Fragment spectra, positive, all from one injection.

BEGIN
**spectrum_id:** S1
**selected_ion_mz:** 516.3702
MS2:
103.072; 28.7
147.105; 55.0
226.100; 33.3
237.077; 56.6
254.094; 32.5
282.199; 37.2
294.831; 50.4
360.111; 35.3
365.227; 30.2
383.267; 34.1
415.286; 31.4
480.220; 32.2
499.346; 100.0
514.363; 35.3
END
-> Losses from the precursor: NH3 to 499.346. Formula candidates: C31H50NO5+ (score 0.42, explains 58%). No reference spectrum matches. RT 3.9 min.

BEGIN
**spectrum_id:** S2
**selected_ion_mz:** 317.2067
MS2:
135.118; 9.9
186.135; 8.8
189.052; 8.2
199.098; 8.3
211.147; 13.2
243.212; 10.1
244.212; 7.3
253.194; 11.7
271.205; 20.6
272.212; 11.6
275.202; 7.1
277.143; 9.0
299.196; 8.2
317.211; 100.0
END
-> Losses from the precursor: H2O to 299.196. Fragments with one fitting formula: 135.118 C10H15+. Formula candidates: C18H30NaO3+ (score 0.15, explains 68%). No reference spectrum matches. RT 4.5 min.

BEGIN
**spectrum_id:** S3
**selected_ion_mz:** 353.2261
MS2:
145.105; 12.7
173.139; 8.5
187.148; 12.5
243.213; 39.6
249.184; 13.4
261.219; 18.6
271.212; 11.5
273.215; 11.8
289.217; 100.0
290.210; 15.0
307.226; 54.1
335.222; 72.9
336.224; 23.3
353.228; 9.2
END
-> Best ion formula, uncertain: C20H31O5+. The selected precursor is its M+2 isotope peak. Estimated probability 0.59. RT 4.5 min.

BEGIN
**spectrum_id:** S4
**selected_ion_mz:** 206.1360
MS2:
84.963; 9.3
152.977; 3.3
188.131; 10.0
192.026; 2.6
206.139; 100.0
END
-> The ion is C9H20NO4+. A better scan would help confirm this. RT 4.5 min.

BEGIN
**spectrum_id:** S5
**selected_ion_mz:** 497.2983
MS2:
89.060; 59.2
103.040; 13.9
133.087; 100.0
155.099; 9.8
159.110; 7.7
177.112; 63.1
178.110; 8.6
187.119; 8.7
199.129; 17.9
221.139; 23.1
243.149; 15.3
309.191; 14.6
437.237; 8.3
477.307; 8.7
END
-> Best ion formula, uncertain: C23H45O11+. This ion alone may not settle the call. Estimated probability 0.69. RT 3.8 min.
Peak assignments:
  89.060: C4H9O2+
  103.040: C4H7O3+
  133.087: C6H13O3+
  177.112: C8H17O4+
  221.139: C10H21O5+
  309.191: C14H29O7+
  437.237: C20H37O10+

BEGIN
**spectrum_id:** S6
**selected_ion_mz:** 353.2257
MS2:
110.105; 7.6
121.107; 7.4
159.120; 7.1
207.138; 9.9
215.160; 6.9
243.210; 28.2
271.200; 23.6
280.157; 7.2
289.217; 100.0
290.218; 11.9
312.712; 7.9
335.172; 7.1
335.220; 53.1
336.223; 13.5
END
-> Best ion formula, uncertain: C20H31O5+. The selected precursor is its M+2 isotope peak. Estimated probability 0.52. RT 4.6 min.

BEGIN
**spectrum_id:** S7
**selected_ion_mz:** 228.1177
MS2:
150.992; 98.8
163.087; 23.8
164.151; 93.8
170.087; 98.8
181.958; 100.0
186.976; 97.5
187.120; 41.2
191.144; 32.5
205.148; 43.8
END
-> The ion is C9H19NNaO4+. This ion alone may not settle the call. RT 4.3 min.

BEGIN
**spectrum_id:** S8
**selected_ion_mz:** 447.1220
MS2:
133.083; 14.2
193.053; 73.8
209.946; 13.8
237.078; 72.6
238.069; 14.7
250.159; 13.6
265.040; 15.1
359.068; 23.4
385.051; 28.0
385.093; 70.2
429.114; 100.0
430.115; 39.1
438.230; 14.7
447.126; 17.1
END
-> Losses from the precursor: H2O to 429.114. No formula scored well. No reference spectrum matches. RT 4.2 min.

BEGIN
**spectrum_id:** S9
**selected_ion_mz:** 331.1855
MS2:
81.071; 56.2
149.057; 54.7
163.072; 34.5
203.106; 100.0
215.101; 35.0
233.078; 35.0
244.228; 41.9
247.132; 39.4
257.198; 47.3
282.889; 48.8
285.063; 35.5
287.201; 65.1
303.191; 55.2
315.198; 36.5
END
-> Losses from the precursor: CO to 303.191. Fragments with one fitting formula: 81.071 C6H9+. No formula scored well. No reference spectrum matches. RT 4.4 min.

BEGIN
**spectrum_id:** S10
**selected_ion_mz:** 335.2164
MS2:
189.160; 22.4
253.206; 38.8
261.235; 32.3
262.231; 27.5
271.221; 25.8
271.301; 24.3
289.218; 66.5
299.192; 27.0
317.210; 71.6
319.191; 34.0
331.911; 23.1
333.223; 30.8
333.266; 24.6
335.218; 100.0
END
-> Losses from the precursor: C6H10O4 to 189.160. No formula scored well. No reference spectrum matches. RT 4.6 min.

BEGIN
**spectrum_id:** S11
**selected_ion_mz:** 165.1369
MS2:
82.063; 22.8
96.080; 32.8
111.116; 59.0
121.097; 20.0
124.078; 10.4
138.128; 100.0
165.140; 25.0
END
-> Best ion formula, uncertain: C10H17N2+. A better scan would help confirm this. Estimated probability 0.61. RT 4.3 min.
Structure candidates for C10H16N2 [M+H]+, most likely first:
  2,5-diisocyano-2,5-dimethylhexane, [C-]#[N+]C(C)(C)CCC(C)(C)[N+]#[C-] (0.19)
  1,8-diisocyanooctane, [C-]#[N+]CCCCCCCC[N+]#[C-] (0.08)
  2,2,5,5-tetramethylhexanedinitrile, CC(C)(C#N)CCC(C)(C)C#N (0.06)
  2,5-diisocyano-2,4-dimethylhexane, [C-]#[N+]C(C)C(C)CC(C)(C)[N+]#[C-] (0.03)
  something else (0.64)
Peak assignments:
  82.063: C5H8N+
  96.080: C6H10N+
  111.116: C8H15+
  138.128: C9H16N+

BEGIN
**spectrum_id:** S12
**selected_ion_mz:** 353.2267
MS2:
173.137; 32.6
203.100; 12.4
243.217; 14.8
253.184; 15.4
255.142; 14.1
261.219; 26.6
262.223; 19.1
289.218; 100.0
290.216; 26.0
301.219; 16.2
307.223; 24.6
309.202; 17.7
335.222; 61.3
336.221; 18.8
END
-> Best ion formula, uncertain: C20H31O5+. The selected precursor is its M+2 isotope peak. RT 4.5 min.

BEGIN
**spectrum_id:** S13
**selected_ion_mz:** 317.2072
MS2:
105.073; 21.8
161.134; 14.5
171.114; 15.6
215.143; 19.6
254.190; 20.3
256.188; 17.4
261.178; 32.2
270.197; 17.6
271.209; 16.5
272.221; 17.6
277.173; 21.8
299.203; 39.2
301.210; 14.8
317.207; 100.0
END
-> The ion is C20H29O3+. A better scan would help confirm this. RT 4.6 min.

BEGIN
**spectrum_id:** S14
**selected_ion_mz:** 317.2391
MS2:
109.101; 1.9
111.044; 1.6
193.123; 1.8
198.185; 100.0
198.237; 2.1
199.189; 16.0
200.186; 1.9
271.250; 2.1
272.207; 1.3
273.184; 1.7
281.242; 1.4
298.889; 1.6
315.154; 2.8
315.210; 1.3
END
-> [M+H]+ of C16H32N2O4, probably 2-[2-(decanoylamino)ethyl-(2-hydroxyethyl)amino]acetic acid, CCCCCCCCCC(=O)NCCN(CCO)CC(=O)O. Class: Carboxylic acids and derivatives. Estimated probability 0.76. RT 3.9 min.
Structure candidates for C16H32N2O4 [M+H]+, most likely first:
  2-[2-(decanoylamino)ethyl-(2-hydroxyethyl)amino]acetic acid, CCCCCCCCCC(=O)NCCN(CCO)CC(=O)O (0.76)
  something else (0.24)
Peak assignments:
  198.185: C12H24NO+

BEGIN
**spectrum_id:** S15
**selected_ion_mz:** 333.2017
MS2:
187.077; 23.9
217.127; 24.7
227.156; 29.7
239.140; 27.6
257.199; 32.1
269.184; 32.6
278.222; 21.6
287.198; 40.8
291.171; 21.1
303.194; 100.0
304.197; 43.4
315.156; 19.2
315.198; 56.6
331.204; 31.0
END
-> The ion is C20H29O4+. A better scan would help confirm this. RT 4.4 min.

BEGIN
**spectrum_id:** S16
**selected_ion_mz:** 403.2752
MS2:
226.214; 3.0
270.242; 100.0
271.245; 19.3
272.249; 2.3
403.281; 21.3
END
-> Best ion formula, uncertain: C20H39N2O6+. Estimated probability 0.52. RT 4.4 min.
Structure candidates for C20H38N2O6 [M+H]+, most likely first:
  CCCCCCCCCCCC(=O)N(CCO)CCN(CC(=O)O)CC(=O)O (0.43)
  something else (0.57)
Peak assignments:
  270.242: C16H32NO2+
  403.281: precursor

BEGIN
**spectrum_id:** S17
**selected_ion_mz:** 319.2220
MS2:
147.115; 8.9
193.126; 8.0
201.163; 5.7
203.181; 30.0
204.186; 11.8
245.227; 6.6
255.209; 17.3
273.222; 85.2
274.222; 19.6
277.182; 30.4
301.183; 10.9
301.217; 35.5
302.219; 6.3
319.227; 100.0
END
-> Best ion formula, uncertain: C20H31O3+. Estimated probability 0.80. RT 4.3 min.
Structure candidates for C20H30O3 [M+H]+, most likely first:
  Isosteviol, CC12CCC3C(CCC4C(C)(C(=O)O)CCCC34C)(CC1=O)C2 (0.17)
  something else (0.83)
Peak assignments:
  147.115: C11H15+
  201.163: C15H21+
  203.181: C15H23+
  245.227: C18H29+
  255.209: C19H27+
  273.222: C19H29O+
  277.182: C17H25O3+
  301.217: C20H29O2+
  319.227: precursor

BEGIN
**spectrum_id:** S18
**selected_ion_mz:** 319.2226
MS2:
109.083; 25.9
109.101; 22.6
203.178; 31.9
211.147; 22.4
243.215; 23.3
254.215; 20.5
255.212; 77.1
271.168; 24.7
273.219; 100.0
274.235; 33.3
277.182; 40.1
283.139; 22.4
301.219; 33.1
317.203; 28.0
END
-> The ion is C20H31O3+. A better scan would help confirm this. Estimated probability 0.92. RT 4.3 min.
Peak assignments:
  109.101: C8H13+
  203.178: C15H23+
  255.212: C19H27+
  271.168: C18H23O2+
  273.219: C19H29O+
  277.182: C17H25O3+
  301.219: C20H29O2+

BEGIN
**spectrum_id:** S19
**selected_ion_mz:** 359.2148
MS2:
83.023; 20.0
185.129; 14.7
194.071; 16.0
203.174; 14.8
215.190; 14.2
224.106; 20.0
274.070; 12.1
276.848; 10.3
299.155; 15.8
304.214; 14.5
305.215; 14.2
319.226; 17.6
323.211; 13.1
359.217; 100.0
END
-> Best ion formula, uncertain: C20H32NaO4+. A better scan would help confirm this. RT 4.3 min.

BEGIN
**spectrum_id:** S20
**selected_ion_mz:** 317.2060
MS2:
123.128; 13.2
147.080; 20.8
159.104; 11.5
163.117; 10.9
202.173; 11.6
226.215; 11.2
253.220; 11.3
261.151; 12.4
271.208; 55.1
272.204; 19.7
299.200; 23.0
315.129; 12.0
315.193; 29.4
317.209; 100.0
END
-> Best ion formula, uncertain: C15H29N2O5+. This spectrum alone may not be enough to confirm it. RT 4.6 min.

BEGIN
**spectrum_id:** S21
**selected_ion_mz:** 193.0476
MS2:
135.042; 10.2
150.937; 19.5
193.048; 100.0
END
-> The ion is C10H9O4+. A better scan would help confirm this. RT 4.2 min.

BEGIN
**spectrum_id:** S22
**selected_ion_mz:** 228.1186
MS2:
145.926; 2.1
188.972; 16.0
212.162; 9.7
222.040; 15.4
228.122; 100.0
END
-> Best ion formula, uncertain: C9H19NNaO4+. This ion alone may not settle the call. RT 3.8 min.

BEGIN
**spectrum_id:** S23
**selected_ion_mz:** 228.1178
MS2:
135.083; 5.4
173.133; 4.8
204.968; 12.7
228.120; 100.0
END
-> Best ion formula, uncertain: C9H19NNaO4+. This ion alone may not settle the call. RT 3.7 min.

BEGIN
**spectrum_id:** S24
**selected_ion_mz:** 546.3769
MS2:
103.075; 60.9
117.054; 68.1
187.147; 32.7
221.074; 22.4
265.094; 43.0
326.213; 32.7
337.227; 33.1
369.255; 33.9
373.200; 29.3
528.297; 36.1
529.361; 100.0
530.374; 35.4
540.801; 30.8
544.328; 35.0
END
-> Fragments with one fitting formula: 117.054 C5H9O3+. No formula scored well. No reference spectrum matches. RT 3.7 min.

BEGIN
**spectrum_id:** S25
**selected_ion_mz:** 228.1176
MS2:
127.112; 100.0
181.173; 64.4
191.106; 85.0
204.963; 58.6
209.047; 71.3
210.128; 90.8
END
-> Best ion formula, uncertain: C9H19NNaO4+. This ion alone may not settle the call. RT 4.1 min.

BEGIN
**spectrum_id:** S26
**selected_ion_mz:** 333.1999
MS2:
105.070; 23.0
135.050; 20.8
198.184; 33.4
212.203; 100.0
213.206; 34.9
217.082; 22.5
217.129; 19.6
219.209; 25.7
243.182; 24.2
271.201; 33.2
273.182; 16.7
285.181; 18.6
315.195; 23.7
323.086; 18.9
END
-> Best ion formula, uncertain: C20H27O4+. The selected precursor is its M+2 isotope peak. RT 4.2 min.

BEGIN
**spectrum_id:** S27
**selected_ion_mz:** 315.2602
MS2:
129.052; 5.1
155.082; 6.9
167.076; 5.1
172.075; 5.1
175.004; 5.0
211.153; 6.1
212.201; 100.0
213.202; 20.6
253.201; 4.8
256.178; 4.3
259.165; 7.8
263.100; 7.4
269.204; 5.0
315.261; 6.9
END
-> The ion is C17H35N2O3+. A better scan would help confirm this. Estimated probability 0.96. RT 4.0 min.
Structure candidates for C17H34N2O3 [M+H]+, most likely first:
  2-[3-(decanoylamino)propyl-dimethylazaniumyl]acetate, CCCCCCCCCC(=O)NCCC[N+](C)(C)CC(=O)[O-] (0.47)
  something else (0.53)
Peak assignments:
  155.082: C7H11N2O2+
  212.201: C13H26NO+
  315.261: precursor

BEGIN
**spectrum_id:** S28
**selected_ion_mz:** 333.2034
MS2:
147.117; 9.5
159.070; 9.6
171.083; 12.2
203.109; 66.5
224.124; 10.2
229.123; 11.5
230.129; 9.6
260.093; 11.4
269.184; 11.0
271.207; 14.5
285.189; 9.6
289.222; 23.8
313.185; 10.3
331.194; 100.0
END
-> The ion is C20H29O4+. A better scan would help confirm this. RT 4.3 min.

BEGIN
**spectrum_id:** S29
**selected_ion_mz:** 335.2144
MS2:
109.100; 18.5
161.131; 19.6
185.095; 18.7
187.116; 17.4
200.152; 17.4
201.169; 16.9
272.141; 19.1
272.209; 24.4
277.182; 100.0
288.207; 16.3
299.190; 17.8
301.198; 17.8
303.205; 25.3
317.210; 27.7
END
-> Best ion formula, uncertain: C20H29O4+. The selected precursor is its M+2 isotope peak. RT 4.3 min.

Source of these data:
Sample origin: Homo sapiens
Mass spectrometer: maXis
Preparation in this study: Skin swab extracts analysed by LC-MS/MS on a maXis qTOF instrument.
Run details: material: skin swab extract
Data set: skin swabs
